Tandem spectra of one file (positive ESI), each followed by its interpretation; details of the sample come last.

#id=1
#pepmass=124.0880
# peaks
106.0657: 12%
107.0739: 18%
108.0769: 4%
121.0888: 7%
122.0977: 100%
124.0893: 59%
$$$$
Tentative composition C6H10N3+. The call may need more than this one scan. Eluted at 27.9 min.

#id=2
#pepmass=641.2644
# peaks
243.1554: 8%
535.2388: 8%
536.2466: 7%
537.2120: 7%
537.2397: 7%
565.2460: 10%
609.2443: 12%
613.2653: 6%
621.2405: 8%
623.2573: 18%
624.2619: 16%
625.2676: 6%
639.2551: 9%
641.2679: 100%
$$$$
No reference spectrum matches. Tentative formulas, best first: C34H41O12+, score 0.84; C35H37N4O8+, score 0.08. If right, neutral C34H40O12, [M+H]+. Under C34H41O12+: fragment formulas: 623.2573 C34H39O11+, 613.2653 C33H41O11+, 609.2443 C33H37O11+, 565.2460 C32H37O9+, 537.2397 C27H37O11+, 537.2120 C30H33O9+, 535.2388 C31H35O8+. Neutral losses: H2O to 623.2573. Eluted at 22.7 min.

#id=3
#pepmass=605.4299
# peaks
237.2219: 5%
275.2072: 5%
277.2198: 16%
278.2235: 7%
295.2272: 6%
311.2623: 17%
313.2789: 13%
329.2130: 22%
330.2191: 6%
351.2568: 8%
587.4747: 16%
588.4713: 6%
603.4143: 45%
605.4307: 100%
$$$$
Tentative composition C30H62NaO10+. This scan alone may not settle the call. Eluted at 21.0 min.

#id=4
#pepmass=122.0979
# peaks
106.0654: 10% (C7H8N+ loss of CH4)
107.0741: 12%
108.0733: 2%
120.0826: 2%
122.0973: 100% (precursor)
$$$$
[M+H]+ of C8H11N; a weak lead is N,N-Dimethylaniline, CN(C)c1ccccc1 or something close to it. Likely class: Pyridines and derivatives. Eluted at 26.0 min.
Candidates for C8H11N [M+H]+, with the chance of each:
N,N-Dimethylaniline, CN(C)c1ccccc1 0.38
2,4,6-Trimethylpyridine, Cc1cc(C)nc(C)c1 0.05
none of these 0.57

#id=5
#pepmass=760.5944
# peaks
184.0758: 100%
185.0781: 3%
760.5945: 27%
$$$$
Likely formula C42H82NO8P ([M+H]+, ion C42H83NO8P+). This scan alone may not settle the call. Eluted at 29.6 min.

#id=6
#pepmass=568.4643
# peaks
123.1182: 10% (C9H15+)
124.1222: 1%
241.1462: 1%
284.1919: 1%
311.2986: 5% (C20H39O2+)
312.3027: 1%
328.3276: 2%
368.3572: 76% (C23H46NO2+)
369.3608: 20%
370.3615: 2%
394.3726: 3% (C25H48NO2+)
395.3733: 1%
568.4641: 100% (precursor)
$$$$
Likely formula C33H61NO6 ([M+H]+, ion C33H62NO6+). Eluted at 19.5 min.
Candidates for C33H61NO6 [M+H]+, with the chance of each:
CCCCCCCCCCCCCCCCCC(=O)OCCN1C(C)(C)CC(OC(=O)CCC(=O)O)CC1(C)C (in silico) 0.22
none of these 0.78

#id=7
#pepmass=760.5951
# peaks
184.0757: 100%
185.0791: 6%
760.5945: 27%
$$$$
Likely formula C42H82NO8P ([M+H]+, ion C42H83NO8P+). This scan alone may not settle the call. Eluted at 29.5 min.

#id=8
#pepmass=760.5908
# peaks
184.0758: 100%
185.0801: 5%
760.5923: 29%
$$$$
Likely formula C42H82NO8P ([M+H]+, ion C42H83NO8P+). Likely class: Glycerophospholipids. This scan alone may not settle the call. Eluted at 29.9 min.

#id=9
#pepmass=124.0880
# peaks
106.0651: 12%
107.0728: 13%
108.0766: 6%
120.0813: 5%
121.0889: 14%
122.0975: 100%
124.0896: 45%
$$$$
Tentative composition C6H10N3+. The call may need more than this one scan. Eluted at 26.9 min.

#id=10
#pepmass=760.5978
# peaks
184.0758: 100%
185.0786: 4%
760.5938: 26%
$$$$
Likely formula C42H82NO8P ([M+H]+, ion C42H83NO8P+). Likely class: Glycerophospholipids. This scan alone may not settle the call. Eluted at 18.8 min.

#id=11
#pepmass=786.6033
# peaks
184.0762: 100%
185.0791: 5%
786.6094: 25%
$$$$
Tentative composition C44H85NO8P+. Likely class: Glycerophospholipids. This scan alone may not settle the call. Eluted at 20.0 min.

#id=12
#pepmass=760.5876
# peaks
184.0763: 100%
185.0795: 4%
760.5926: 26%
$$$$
Likely formula C42H82NO8P ([M+H]+, ion C42H83NO8P+). Likely class: Glycerophospholipids. This scan alone may not settle the call. Eluted at 30.0 min.

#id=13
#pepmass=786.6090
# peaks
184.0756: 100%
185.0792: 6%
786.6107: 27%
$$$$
Ion formula C44H85NO8P+; adduct and structure open. Likely class: Glycerophospholipids. Eluted at 29.5 min.

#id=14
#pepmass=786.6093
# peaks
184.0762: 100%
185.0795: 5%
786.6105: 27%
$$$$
Ion formula C44H85NO8P+; adduct and structure open. Likely class: Glycerophospholipids. Eluted at 18.8 min.

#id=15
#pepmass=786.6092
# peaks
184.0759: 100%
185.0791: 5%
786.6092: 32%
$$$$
Ion formula C44H85NO8P+; adduct and structure open. Likely class: Glycerophospholipids. Eluted at 19.6 min.

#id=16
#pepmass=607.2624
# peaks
313.2796: 1%
547.2382: 1% (C33H32ClN6+ loss of C2H4O2)
549.2573: 1% (C33H34ClN6+ loss of C2H2O2)
579.2632: 2% (C34H36ClN6O+ loss of CO)
580.2701: 1%
591.2653: 1%
605.3851: 1%
605.4296: 1%
607.2622: 100% (precursor)
$$$$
Tentative composition C35H36ClN6O2+. Eluted at 21.8 min.
Candidates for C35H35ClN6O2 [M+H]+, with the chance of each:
COCCC(=O)N1CCC(c2cccc(C(Cc3ccccc3)c3ccc(-c4cc(Cl)ccc4-n4cnnn4)cn3)c2)CC1 0.22
C=C(COC)N1CCC(c2cccc(C(Cc3ccccc3)c3ccc(-c4cc(Cl)ccc4-n4cnnn4)c[n+]3[O-])c2)CC1 0.04
none of these 0.74

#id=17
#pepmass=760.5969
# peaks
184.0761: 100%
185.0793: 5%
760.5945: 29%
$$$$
Likely formula C42H82NO8P ([M+H]+, ion C42H83NO8P+). This scan alone may not settle the call. Eluted at 19.6 min.

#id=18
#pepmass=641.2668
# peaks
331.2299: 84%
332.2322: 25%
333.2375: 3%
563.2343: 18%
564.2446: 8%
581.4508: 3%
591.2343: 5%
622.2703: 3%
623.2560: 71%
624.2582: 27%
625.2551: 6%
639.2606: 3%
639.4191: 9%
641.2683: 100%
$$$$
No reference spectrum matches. Tentative formulas, best first: C38H38N2NaO6+, score 0.26; C34H42ClN2O8+, score 0.13. Neutral losses: H2O to 623.2560. Eluted at 20.3 min.

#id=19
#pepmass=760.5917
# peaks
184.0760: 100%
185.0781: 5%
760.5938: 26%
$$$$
Likely formula C42H82NO8P ([M+H]+, ion C42H83NO8P+). Likely class: Glycerophospholipids. Eluted at 19.2 min.

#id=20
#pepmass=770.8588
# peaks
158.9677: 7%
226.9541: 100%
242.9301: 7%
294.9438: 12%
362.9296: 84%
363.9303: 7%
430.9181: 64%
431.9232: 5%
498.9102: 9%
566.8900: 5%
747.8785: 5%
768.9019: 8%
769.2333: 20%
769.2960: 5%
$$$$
Probably not a sample metabolite as such: salt cluster ion, C11H7O18F6Na10+. Eluted at 29.1 min.

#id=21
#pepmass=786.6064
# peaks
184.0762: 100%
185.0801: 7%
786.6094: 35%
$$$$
Tentative composition C44H85NO8P+. This scan alone may not settle the call. Eluted at 30.0 min.

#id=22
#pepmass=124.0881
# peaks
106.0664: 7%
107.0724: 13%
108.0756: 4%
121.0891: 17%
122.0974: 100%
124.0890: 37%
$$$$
Tentative composition C6H10N3+. The call may need more than this one scan. Eluted at 28.3 min.

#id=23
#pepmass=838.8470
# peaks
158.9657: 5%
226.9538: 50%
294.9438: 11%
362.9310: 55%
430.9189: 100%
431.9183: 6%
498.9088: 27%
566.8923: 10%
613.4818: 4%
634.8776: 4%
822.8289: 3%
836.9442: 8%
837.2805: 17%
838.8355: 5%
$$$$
Probably not a sample metabolite as such: salt cluster ion, C12H8O20F6Na11+. Eluted at 29.0 min.

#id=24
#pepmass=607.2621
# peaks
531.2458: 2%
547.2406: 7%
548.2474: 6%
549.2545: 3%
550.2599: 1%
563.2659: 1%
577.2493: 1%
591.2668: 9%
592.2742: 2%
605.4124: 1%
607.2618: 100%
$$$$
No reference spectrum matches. No confident formula. Neutral losses: CH2O to 577.2493, C2H4O2 to 547.2406. Eluted at 22.9 min.

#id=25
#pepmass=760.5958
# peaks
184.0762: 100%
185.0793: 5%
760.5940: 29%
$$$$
Likely formula C42H82NO8P ([M+H]+, ion C42H83NO8P+). This scan alone may not settle the call. Eluted at 19.9 min.

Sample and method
Sample origin: Desmonostoc sp.
Mass spectrometer: impact
Preparation in this study: Cyanobacterial extracts fractionated by activity-guided chromatography; bioactive fractions analysed by LC-HRMS/MS (Bruker impact QTOF) and GNPS dereplication.
Run details: fraction: BA7; strain: Cc2 (strain 142)
Title: Fractionation of strain 142 and 5
MassIVE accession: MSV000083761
